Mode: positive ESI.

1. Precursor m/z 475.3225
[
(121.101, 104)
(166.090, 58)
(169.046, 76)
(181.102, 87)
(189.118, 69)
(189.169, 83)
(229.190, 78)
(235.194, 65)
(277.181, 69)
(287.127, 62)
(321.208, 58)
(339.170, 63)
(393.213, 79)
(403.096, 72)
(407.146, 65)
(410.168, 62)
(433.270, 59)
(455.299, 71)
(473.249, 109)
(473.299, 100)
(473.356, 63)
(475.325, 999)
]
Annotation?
Tentative composition C23H48NaO8+. This ion alone may not settle the call. Observed at 338 s.

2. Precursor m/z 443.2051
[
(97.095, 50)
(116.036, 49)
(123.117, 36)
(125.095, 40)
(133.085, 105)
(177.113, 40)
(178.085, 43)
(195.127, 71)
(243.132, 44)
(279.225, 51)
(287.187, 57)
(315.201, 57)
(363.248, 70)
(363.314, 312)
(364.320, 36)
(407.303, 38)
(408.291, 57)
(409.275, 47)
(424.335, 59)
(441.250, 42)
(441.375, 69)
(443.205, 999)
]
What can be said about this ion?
Precursor loses SO3 to 363.248. Fragments with one fitting formula: 123.117 C9H15+. Observed at 359 s.

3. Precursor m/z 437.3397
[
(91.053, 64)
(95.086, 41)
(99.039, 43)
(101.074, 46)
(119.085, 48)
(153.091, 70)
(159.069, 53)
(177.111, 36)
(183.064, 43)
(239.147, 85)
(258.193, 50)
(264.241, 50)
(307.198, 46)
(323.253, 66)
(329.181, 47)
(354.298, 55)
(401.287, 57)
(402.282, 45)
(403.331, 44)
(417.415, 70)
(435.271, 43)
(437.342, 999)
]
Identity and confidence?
Fragments with one fitting formula: 119.085 C9H11+, 95.086 C7H11+. Observed at 475 s.

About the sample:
Species: Homo sapiens
Instrument: maXis
Preparation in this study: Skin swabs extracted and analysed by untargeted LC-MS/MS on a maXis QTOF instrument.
This injection: clinical group: healthy; material: skin swab
Dataset: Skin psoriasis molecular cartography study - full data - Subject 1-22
Keywords: Skin, Psoriasis
MassIVE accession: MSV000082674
